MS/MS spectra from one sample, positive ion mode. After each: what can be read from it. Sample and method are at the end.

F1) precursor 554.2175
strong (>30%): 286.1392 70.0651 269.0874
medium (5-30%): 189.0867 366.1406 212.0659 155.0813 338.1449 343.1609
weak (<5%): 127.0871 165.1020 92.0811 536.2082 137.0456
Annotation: Low-mass fragments fit 155.0813 C7H11N2O2+, 70.0651 C4H8N+. Observed at 416 s.

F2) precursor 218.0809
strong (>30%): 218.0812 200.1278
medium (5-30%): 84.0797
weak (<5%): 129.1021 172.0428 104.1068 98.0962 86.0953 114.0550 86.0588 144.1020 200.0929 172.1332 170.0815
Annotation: Tentative composition C12H12NO3+. Another ion of the same compound would help confirm this. Observed at 412 s.

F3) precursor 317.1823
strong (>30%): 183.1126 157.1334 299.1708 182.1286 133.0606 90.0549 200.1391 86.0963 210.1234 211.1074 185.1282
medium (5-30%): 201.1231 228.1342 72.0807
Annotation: Losses from the precursor: H2O to 299.1708. Peaks explained: 299.1708 C13H23N4O4+, 183.1126 C9H15N2O2+, 157.1334 C8H17N2O+. [M+H]+ of C13H24N4O5; a weak lead is Gln-Val-Ala, CC(NC(=O)C(NC(=O)C(N)CCC(N)=O)C(C)C)C(=O)O or something close to it. Observed at 405 s.
Chance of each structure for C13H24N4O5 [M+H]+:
Gln-Val-Ala, CC(NC(=O)C(NC(=O)C(N)CCC(N)=O)C(C)C)C(=O)O: 36%
not listed: 64%

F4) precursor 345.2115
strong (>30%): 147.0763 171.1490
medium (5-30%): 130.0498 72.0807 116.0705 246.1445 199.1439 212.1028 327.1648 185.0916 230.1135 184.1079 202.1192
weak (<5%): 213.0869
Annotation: Low-mass fragments fit 171.1490 C9H19N2O+, 147.0763 C5H11N2O3+, 130.0498 C5H8NO3+, 116.0705 C5H10NO2+, 72.0807 C4H10N+. Observed at 408 s.

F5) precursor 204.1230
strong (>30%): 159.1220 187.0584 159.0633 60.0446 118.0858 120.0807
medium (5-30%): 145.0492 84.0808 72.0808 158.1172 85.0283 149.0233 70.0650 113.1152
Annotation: Losses from the precursor: CH2O2 to 158.1172, C3H9N to 145.0492, C5H8O4 to 72.0808. The ion is C9H18NO4+. This scan alone may not settle the call. Much of the strong signal is not assigned to this ion. Observed at 409 s.

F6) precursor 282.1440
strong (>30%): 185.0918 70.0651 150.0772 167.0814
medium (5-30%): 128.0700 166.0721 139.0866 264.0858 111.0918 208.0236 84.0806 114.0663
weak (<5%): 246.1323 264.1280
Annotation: Low-mass fragments fit 167.0814 C8H11N2O2+, 150.0772 C6H8N5+, 139.0866 C7H11N2O+, 128.0700 C6H10NO2+, 114.0663 C4H8N3O+, 111.0918 C6H11N2+, 84.0806 C5H10N+, 70.0651 C4H8N+. Observed at 415 s.

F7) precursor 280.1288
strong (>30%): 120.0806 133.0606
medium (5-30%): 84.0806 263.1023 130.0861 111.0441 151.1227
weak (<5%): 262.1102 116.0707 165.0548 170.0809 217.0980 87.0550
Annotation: Losses from the precursor: NH3 to 263.1023. [M+H]+ of C13H17N3O4; a weak lead is Phe-Asn, NC(=O)CC(NC(=O)C(N)Cc1ccccc1)C(=O)O or something close to it. Observed at 417 s.
Chance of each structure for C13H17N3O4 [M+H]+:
Phe-Asn, NC(=O)CC(NC(=O)C(N)Cc1ccccc1)C(=O)O: 69%
not listed: 31%

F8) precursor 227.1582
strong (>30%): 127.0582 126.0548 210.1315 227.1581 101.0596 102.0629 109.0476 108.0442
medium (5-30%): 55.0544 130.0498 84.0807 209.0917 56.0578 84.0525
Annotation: Losses from the precursor: NH3 to 210.1315. Low-mass fragments fit 84.0807 C5H10N+, 55.0544 C4H7+. Observed at 408 s.

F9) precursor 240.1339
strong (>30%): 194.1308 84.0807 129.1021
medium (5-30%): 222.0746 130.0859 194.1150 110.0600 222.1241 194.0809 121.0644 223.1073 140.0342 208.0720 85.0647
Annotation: Losses from the precursor: NH3 to 223.1073, H2O to 222.1241. C11H18N3O3+; most likely C11H17N3O3 as [M+H]+. No structure assigned. Class: Carboxylic acids and derivatives. Observed at 417 s.

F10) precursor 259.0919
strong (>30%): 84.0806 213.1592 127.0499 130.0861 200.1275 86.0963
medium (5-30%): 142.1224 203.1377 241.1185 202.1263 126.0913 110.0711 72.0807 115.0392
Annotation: Losses from the precursor: C5H8O4 to 127.0499. C10H15N2O6+; most likely C10H14N2O6 as [M+H]+. No structure assigned. Observed at 424 s.

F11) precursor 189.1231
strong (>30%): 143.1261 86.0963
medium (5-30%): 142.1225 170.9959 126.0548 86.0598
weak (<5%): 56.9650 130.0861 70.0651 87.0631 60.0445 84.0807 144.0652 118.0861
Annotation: C8H17N2O3+; most likely C8H16N2O3 as [M+H]+. No structure assigned. Observed at 426 s.

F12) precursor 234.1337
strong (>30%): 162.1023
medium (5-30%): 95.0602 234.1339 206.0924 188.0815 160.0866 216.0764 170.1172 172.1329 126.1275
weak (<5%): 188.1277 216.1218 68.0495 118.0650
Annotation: Low-mass fragments fit 172.1329 C9H18NO2+, 170.1172 C9H16NO2+, 162.1023 C9H12N3+, 160.0866 C9H10N3+, 126.1275 C8H16N+, 95.0602 C5H7N2+. Ranked ion formulas (unconfirmed): C11H16N5O+ 0.36. Observed at 410 s.

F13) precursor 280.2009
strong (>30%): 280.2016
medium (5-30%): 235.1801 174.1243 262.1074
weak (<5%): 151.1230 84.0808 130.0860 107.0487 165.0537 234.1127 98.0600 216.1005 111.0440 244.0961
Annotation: Losses from the precursor: CH3NO to 235.1801. Low-mass fragments fit 151.1230 C9H15N2+, 130.0860 C6H12NO2+, 111.0440 C6H7O2+, 107.0487 C7H7O+, 98.0600 C5H8NO+, 84.0808 C5H10N+. Observed at 425 s.

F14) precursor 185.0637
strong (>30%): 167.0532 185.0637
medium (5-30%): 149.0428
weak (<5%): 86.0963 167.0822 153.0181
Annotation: Reads as siloxane background ion. Observed at 413 s.

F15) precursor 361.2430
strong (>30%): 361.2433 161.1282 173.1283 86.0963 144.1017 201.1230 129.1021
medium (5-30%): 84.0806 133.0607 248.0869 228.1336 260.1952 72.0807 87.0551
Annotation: Low-mass fragments fit 173.1283 C8H17N2O2+, 161.1282 C7H17N2O2+, 144.1017 C7H14NO2+, 129.1021 C6H13N2O+, 87.0551 C3H7N2O+, 86.0963 C5H12N+, 84.0806 C5H10N+, 72.0807 C4H10N+. Ranked ion formulas (unconfirmed): C16H33N4O5+ 0.57. If right, neutral C16H32N4O5, [M+H]+. Observed at 415 s.

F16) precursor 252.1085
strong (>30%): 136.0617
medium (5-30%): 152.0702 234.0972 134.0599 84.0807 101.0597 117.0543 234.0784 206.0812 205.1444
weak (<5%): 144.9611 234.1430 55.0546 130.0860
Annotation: Losses from the precursor: H2O to 234.0972. Fragment formulas: 152.0702 C8H10NO2+, 136.0617 C5H6N5+. [M+H]+ of C10H13N5O3; probably Deoxyadenosine, Nc1ncnc2c1ncn2C1CC(O)C(CO)O1 or a near isomer. Observed at 410 s.
Chance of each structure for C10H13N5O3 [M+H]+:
Deoxyadenosine, Nc1ncnc2c1ncn2C1CC(O)C(CO)O1: 44%
cordycepin, Nc1ncnc2c1ncn2C1OC(CO)CC1O: 9%
5'-deoxyadenosine, CC1OC(n2cnc3c(N)ncnc32)C(O)C1O: 6%
Oxetanocin A, Nc1ncnc2c1ncn2C1OC(CO)C1CO: 5%
not listed: 36%

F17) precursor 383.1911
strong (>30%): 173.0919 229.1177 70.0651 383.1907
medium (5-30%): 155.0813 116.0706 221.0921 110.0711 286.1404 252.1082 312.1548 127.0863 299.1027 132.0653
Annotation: Tentative composition C17H27N4O6+. This scan alone may not settle the call. Observed at 411 s.
Chance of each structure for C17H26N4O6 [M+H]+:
O=C(O)C1CCCN1C(=O)CNC(=O)C1CC(O)CN1C(=O)C1CCCN1 (in silico): 13%
not listed: 87%

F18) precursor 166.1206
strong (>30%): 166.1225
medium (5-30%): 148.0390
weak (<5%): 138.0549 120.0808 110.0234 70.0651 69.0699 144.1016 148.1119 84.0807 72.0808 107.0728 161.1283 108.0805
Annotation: Low-mass fragments fit 148.1119 C10H14N+, 120.0808 C8H10N+, 108.0805 C7H10N+, 84.0807 C5H10N+, 72.0808 C4H10N+, 70.0651 C4H8N+, 69.0699 C5H9+. Observed at 411 s.

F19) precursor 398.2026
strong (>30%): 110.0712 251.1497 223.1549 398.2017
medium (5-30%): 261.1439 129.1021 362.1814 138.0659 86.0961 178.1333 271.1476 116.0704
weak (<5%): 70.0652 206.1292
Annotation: Losses from the precursor: 2 H2O to 362.1814. C17H28N5O6+; most likely C17H27N5O6 as [M+H]+. No structure assigned. Observed at 405 s.

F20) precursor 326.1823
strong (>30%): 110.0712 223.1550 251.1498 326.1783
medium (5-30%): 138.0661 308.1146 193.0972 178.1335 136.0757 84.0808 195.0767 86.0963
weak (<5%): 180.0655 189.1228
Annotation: Losses from the precursor: C2H5NO2 to 251.1498. [M+H]+ of C14H23N5O4; a weak lead is CC(C)CC(NC(=O)C(N)Cc1cnc[nH]1)C(=O)NCC(=O)O or something close to it. Observed at 406 s.
Chance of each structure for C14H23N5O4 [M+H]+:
CC(C)CC(NC(=O)C(N)Cc1cnc[nH]1)C(=O)NCC(=O)O: 17%
CCC(C)C(NC(=O)C(N)Cc1cnc[nH]1)C(=O)NCC(=O)O: 5%
not listed: 78%

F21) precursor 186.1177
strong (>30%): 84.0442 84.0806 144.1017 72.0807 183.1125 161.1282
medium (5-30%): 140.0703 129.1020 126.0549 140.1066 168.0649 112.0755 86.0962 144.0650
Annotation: Not annotated. Observed at 420 s.

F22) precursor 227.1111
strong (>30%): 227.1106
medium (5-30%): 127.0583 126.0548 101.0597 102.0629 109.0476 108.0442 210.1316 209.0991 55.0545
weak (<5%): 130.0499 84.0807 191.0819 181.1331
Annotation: C11H16NO4+; most likely C11H15NO4 as [M+H]+. No structure assigned. The selected precursor is its M+1 isotope peak. Observed at 409 s.

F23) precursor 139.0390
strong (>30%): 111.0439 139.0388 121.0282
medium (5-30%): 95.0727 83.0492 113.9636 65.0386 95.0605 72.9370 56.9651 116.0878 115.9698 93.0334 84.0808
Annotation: Losses from the precursor: H2O to 121.0282, CO to 111.0439, CH2O2 to 93.0334, C2H2O3 to 65.0386. Low-mass fragments fit 111.0439 C6H7O2+, 93.0334 C6H5O+, 83.0492 C5H7O+, 65.0386 C5H5+. Observed at 429 s.

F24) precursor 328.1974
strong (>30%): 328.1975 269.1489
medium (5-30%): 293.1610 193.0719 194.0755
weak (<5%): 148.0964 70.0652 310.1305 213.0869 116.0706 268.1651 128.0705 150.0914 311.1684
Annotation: Losses from the precursor: H2O + NH3 to 293.1610. Tentative composition C14H26N5O4+. Observed at 410 s.

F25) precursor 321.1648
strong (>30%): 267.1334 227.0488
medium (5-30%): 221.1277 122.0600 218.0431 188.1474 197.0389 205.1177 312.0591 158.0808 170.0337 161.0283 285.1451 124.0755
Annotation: Losses from the precursor: 3 H2O to 267.1334. Tentative composition C13H25N2O7+. This scan alone may not settle the call. Observed at 418 s.

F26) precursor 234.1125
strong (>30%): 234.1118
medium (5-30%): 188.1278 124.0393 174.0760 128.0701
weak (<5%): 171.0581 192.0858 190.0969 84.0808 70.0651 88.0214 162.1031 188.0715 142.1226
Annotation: Low-mass fragments fit 128.0701 C6H10NO2+, 124.0393 C6H6NO2+, 84.0808 C5H10N+, 70.0651 C4H8N+. Observed at 429 s.

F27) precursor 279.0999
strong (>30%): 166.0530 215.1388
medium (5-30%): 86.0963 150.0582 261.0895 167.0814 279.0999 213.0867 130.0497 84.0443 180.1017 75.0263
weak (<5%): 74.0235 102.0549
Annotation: Losses from the precursor: H2O to 261.0895, C5H7NO3 to 150.0582. Fragment formulas: 215.1388 C10H19N2O3+, 166.0530 C5H12NO3S+. Tentative composition C10H19N2O5S+. Observed at 407 s.

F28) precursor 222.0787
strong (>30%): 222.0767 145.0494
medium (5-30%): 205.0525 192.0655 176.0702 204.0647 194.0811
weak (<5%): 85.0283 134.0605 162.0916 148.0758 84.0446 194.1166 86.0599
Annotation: Losses from the precursor: NH3 to 205.0525. Low-mass fragments fit 145.0494 C6H9O4+, 85.0283 C4H5O2+. Observed at 412 s.

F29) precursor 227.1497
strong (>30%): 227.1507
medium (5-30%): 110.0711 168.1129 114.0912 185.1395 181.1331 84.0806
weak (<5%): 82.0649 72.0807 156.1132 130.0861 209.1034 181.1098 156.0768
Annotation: Losses from the precursor: C2H2O to 185.1395. C10H19N4O2+; most likely C10H18N4O2 as [M+H]+. No structure assigned. Observed at 415 s.

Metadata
Sample origin: Homo sapiens
Run details: method: LC-MS/MS positive, data-dependent MS2 setting IE2; material: stool; treatment: omnivore diet; extract: wet
Data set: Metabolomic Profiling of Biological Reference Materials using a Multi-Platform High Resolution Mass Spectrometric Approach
Tags: Metabolomics, Biofluid
